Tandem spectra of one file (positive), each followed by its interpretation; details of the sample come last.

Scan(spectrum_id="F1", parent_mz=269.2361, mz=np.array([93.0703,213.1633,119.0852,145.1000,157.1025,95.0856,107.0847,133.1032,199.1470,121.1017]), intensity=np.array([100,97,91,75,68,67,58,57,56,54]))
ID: Unknown. It comes off at 2.6 min.

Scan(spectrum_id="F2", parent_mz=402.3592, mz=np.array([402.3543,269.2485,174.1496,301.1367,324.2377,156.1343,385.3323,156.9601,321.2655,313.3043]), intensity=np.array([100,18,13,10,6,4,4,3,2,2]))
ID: Precursor loses NH3 to 385.3323. Low-mass fragments fit 174.1496 C9H20NO2+. It comes off at 3.2 min.

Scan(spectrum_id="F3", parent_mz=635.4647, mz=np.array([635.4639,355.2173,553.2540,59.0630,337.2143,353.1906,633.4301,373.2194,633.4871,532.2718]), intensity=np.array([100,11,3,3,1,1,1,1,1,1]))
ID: Ion formula probably C36H68KO6+. This ion alone may not settle the call. It comes off at 3.0 min.

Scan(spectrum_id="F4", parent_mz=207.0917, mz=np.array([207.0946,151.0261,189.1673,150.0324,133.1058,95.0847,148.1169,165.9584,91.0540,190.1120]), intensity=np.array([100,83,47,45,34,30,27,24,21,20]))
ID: Low-mass fragments fit 95.0847 C7H11+, 91.0540 C7H7+. Often a marker: 91.0540 (benzyl or tropylium); isomers are possible. It comes off at 2.9 min.

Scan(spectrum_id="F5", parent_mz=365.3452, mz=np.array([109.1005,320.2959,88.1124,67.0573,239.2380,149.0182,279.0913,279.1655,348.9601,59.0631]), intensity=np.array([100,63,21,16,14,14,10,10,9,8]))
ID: Low-mass fragments fit 109.1005 C8H13+, 88.1124 C5H14N+. It comes off at 3.6 min.

Scan(spectrum_id="F6", parent_mz=833.6487, mz=np.array([833.6526,774.5779,650.5854]), intensity=np.array([100,19,11]), label=["C47H91N2NaO6P+ (precursor)","C44H82NNaO6P+",""])
ID: Probably SM 42:3;O2, C47H91N2O6P, as [M+Na]+. It comes off at 7.4 min.

Scan(spectrum_id="F7", parent_mz=548.5026, mz=np.array([475.4167,548.5055,419.3526,149.0596,167.0698,531.4814,107.0496,163.1124,205.1225,219.1729]), intensity=np.array([100,86,82,34,19,15,13,5,4,3]), label=["C31H55O3+","C35H66NO3+ (precursor)","C27H47O3+","C9H9O2+","C9H11O3+","","C7H7O+","C11H15O+","",""])
ID: Likely Irganox 1076, CCCCCCCCCCCCCCCCCCOC(=O)CCc1cc(C(C)(C)C)c(O)c(C(C)(C)C)c1 or a close isomer (C35H62O3, [M+NH4]+). Likely class: Fatty Acyls. It comes off at 8.2 min.
Ranked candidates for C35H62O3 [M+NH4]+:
  0.77 Irganox 1076, CCCCCCCCCCCCCCCCCCOC(=O)CCc1cc(C(C)(C)C)c(O)c(C(C)(C)C)c1
  0.03 octadecyl 3-(2,3-ditert-butyl-4-hydroxyphenyl)propanoate, CCCCCCCCCCCCCCCCCCOC(=O)CCc1ccc(O)c(C(C)(C)C)c1C(C)(C)C
  0.20 something else

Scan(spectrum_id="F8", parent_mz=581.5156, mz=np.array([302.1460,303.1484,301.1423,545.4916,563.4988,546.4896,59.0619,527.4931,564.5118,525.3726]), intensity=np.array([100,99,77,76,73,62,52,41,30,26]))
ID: Ion formula probably C36H69O5+. It comes off at 3.5 min.

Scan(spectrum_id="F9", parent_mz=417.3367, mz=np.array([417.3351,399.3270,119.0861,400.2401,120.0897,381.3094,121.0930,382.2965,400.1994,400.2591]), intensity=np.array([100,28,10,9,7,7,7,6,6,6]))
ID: Composition C27H45O3+; not identified further. It comes off at 1.3 min.

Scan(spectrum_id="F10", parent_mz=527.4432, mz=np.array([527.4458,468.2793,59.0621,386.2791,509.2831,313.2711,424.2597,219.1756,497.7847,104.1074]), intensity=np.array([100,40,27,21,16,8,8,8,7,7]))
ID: Low-mass fragments fit 104.1074 C5H14NO+. Often a marker: 104.1074 (choline); isomers are possible. It comes off at 1.4 min.

Scan(spectrum_id="F11", parent_mz=296.1855, mz=np.array([149.0233,279.1584,205.0865,121.0283]), intensity=np.array([100,27,20,3]), label=["C8H5O3+","C16H23O4+","",""])
ID: Likely Dibutyl phthalate, CCCCOC(=O)c1ccccc1C(=O)OCCCC or a close isomer (C16H22O4, [M+NH4]+). Likely class: Benzene and substituted derivatives. It comes off at 5.2 min.
Ranked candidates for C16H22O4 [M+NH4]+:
  0.45 Dibutyl phthalate, CCCCOC(=O)c1ccccc1C(=O)OCCCC
  0.03 Diisobutyl phthalate, CC(C)COC(=O)c1ccccc1C(=O)OCC(C)C
  0.52 something else

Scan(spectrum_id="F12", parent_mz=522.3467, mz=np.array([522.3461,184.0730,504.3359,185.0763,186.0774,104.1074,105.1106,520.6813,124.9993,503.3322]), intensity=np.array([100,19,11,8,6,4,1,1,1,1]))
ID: Ion formula probably C26H51NO7P+. The selected precursor is its M+2 isotope peak. It comes off at 1.3 min.

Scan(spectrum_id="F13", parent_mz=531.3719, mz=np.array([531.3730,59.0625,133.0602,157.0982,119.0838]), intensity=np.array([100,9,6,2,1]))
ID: Ion formula probably C31H52N2O3P+. This ion alone may not settle the call. It comes off at 4.7 min.

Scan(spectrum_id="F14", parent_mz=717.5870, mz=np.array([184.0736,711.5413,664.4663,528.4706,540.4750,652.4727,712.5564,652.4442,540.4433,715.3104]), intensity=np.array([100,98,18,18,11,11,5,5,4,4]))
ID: C40H82N2O6P+; most likely C40H81N2O6P as [M+H]+. No structure assigned. It comes off at 5.6 min.

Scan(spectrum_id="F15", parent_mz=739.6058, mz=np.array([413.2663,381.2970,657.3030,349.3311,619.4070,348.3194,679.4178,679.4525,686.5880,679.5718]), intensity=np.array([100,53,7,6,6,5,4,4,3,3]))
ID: Ion formula probably C42H84NaO8+. This scan alone may not settle the call. It comes off at 3.8 min.

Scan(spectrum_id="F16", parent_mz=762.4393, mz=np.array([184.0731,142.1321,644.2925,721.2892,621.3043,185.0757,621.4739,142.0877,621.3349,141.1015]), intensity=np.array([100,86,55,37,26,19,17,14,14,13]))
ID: Unassigned. It comes off at 4.7 min.

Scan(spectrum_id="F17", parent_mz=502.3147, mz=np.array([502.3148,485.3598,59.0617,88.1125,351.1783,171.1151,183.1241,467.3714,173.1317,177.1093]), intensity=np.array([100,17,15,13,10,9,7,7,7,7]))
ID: Low-mass fragments fit 173.1317 C13H17+, 88.1125 C5H14N+. It comes off at 3.0 min.

Scan(spectrum_id="F18", parent_mz=810.6027, mz=np.array([810.6011,184.0730,808.0173,125.0000,522.3557]), intensity=np.array([100,20,3,1,1]), label=["C46H85NO8P+ (precursor)","C5H15NO4P+","","C2H6O4P+",""])
ID: C46H85NO8P+; most likely C46H84NO8P as [M+H]+. No structure assigned. It comes off at 6.8 min.

Scan(spectrum_id="F19", parent_mz=661.5280, mz=np.array([661.5281,520.5098,502.4981,264.2681,643.5157,280.2624,600.4700]), intensity=np.array([100,98,30,11,11,4,2]), label=["C36H74N2O6P+ (precursor)","C34H66NO2+","C34H64NO+","C18H34N+","C36H72N2O5P+","",""])
ID: Probably PE-Cer 34:1;O2, C36H73N2O6P, as [M+H]+. It comes off at 6.0 min.

Scan(spectrum_id="F20", parent_mz=678.4817, mz=np.array([678.4807,661.4527,618.3122,291.2332,618.1862,133.0862,335.2561,247.2025,502.2565,309.1867]), intensity=np.array([100,16,12,3,3,2,2,1,1,1]), label=["C35H68NO11+ (precursor)","C35H65O11+","","C19H31O2+","","C6H13O3+","C21H35O3+","","",""])
ID: Ion formula probably C35H68NO11+. The call may need more than this one scan. It comes off at 1.3 min.
Ranked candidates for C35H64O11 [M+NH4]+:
  0.18 CCCCCCCCCc1ccc(OCCOCCOCCOCCOCCOCCOCCOCCOCCOCCO)cc1
  0.03 CC(C)C(C)CC(C)(C)c1ccc(OCCOCCOCCOCCOCCOCCOCCOCCOCCOCCO)cc1
  0.03 CC(C)CC(C)CC(C)c1ccc(OCCOCCOCCOCCOCCOCCOCCOCCOCCOCCO)cc1
  0.03 CC(C)CCCCCCc1ccc(OCCOCCOCCOCCOCCOCCOCCOCCOCCOCCO)cc1
  0.03 CCCCCCC(C)(C)c1ccc(OCCOCCOCCOCCOCCOCCOCCOCCOCCOCCO)cc1
  0.70 something else

Scan(spectrum_id="F21", parent_mz=936.7660, mz=np.array([658.6075,878.7043,851.7024,901.7242,876.6780,851.6593]), intensity=np.array([100,18,12,4,3,2]), label=["","","C54H93NO6+•","C59H97O6+","",""])
ID: Ion formula probably C59H102NO7+. It comes off at 8.8 min.

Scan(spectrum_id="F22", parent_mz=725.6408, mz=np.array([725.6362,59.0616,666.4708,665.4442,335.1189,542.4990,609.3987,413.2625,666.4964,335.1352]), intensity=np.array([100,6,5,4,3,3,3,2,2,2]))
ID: Composition C43H85N2O6+; not identified further. This ion alone may not settle the call. It comes off at 9.2 min.

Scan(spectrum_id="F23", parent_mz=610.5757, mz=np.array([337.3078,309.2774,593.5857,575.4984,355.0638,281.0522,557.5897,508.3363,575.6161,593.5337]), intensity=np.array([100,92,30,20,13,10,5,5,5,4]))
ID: Tentative formulas, best first: C38H76NO4+, score 0.35. It comes off at 9.5 min.

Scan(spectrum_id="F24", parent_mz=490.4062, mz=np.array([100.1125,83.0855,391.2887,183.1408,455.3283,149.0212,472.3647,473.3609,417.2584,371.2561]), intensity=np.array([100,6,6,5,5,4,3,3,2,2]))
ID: Tentative formulas, best first: C34H52NO+, score 0.59. The first would be C34H51NO as [M+H]+. Assuming C34H52NO+: peaks explained: 100.1125 C6H14N+, 83.0855 C6H11+. It comes off at 3.9 min.

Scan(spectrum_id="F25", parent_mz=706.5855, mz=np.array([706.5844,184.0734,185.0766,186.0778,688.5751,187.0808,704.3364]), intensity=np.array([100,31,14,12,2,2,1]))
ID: Tentative formulas, best first: C38H81N3O6P+, score 0.35. It comes off at 5.9 min.

Scan(spectrum_id="F26", parent_mz=520.5068, mz=np.array([520.5107,264.2675,236.2378,502.4971,282.2764,252.2722,443.2758,282.2601,224.2432,503.3276]), intensity=np.array([100,42,11,9,6,3,2,1,1,1]), label=["C34H66NO2+ (precursor)","C18H34N+","C16H30N+","C34H64NO+","","","","","",""])
ID: Tentatively the lipid Cer 34:1;O2 (C34H67NO3, [M+H-H2O]+). It comes off at 6.9 min.

Scan(spectrum_id="F27", parent_mz=408.3105, mz=np.array([149.0223,391.2829,167.0325,279.1587,357.2462,261.1527,71.0865,113.1298,57.0714,357.7472]), intensity=np.array([100,49,13,9,3,2,2,2,2,2]), label=["C8H5O3+","C24H39O4+","","C16H23O4+","","","","","",""])
ID: C24H42NO4+; most likely C24H38O4 as [M+NH4]+. No structure assigned. Likely class: Benzene and substituted derivatives. It comes off at 5.1 min.
Ranked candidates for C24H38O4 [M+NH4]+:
  0.30 Bis(2-ethylhexyl) terephthalate, CCCCC(CC)COC(=O)c1ccc(C(=O)OCC(CC)CCCC)cc1
  0.09 bis(2-ethylhexyl) benzene-1,3-dicarboxylate, CCCCC(CC)COC(=O)c1cccc(C(=O)OCC(CC)CCCC)c1
  0.06 dioctyl benzene-1,4-dicarboxylate, CCCCCCCCOC(=O)c1ccc(C(=O)OCCCCCCCC)cc1
  0.04 bis(6-methylheptyl) benzene-1,3-dicarboxylate, CC(C)CCCCCOC(=O)c1cccc(C(=O)OCCCCCC(C)C)c1
  0.04 dioctyl benzene-1,3-dicarboxylate, CCCCCCCCOC(=O)c1cccc(C(=O)OCCCCCCCC)c1
  0.47 something else

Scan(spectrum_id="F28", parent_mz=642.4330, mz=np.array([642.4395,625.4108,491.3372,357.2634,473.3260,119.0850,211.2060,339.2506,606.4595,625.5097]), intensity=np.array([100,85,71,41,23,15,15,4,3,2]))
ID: Low-mass fragments fit 119.0850 C9H11+. Tentative formulas, best first: C31H65NO10P+, score 0.10. It comes off at 4.3 min.

Scan(spectrum_id="F29", parent_mz=592.5717, mz=np.array([574.5571,262.2532,592.5677,556.5460,264.2680,280.2625,236.2375,250.2550,544.5449]), intensity=np.array([100,37,28,10,9,7,4,3,2]), label=["C38H72NO2+","C18H32N+","C38H74NO3+ (precursor)","C38H70NO+","C18H34N+","C18H34NO+","","",""])
ID: Tentatively the lipid Cer 38:2;O2 (C38H73NO3, [M+H]+). It comes off at 7.6 min.

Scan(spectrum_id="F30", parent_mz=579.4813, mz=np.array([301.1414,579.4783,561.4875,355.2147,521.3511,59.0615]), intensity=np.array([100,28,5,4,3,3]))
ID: Ion formula probably C36H65O5+. The selected precursor is its M+2 isotope peak. It comes off at 2.0 min.

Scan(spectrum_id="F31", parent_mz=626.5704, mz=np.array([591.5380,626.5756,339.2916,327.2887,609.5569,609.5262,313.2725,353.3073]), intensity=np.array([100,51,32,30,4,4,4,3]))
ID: Composition C38H76NO5+; not identified further. It comes off at 8.2 min.

Scan(spectrum_id="F32", parent_mz=572.3677, mz=np.array([572.3666,513.2977,104.1090,146.9790,555.3223,367.3178,527.3351,367.3304]), intensity=np.array([100,31,3,1,1,1,1,1]), label=["C28H56NNaO7P+ (precursor)","C25H47NaO7P+","","","","","",""])
ID: C28H56NNaO7P+; most likely C28H56NO7P as [M+Na]+. No structure assigned. Likely class: Glycerophospholipids. It comes off at 2.6 min.

Scan(spectrum_id="F33", parent_mz=790.5322, mz=np.array([790.5438,731.4592,607.4695,369.3533,404.3889,184.0734,782.5730,703.5775,585.4939,649.5178]), intensity=np.array([100,15,12,5,2,2,2,1,1,1]), label=["C43H78NNaO8P+ (precursor)","C40H69NaO8P+","","C27H45+","C27H50NO+","","","","",""])
ID: Ion formula probably C43H78NNaO8P+. This scan alone may not settle the call. It comes off at 6.0 min.

Scan(spectrum_id="F34", parent_mz=804.5933, mz=np.array([385.2735,184.0724,746.6047,420.3244,745.4761,621.4877,663.5640,787.6732,185.0763,786.5775]), intensity=np.array([100,72,70,58,32,24,24,14,14,11]), label=["C25H37O3+","C5H15NO4P+","","","","","","","","C47H81NO6P+"])
ID: Composition C47H83NO7P+; not identified further. Likely class: Glycerophospholipids. This scan alone may not settle the call. It comes off at 7.8 min.

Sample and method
Organism: Homo sapiens
Sample metadata: clinical group: fatty liver disease (NAFLD); treatment: subcutaneous leptin; material: serum; time: 1 month; method: positive mode QTOF
Project: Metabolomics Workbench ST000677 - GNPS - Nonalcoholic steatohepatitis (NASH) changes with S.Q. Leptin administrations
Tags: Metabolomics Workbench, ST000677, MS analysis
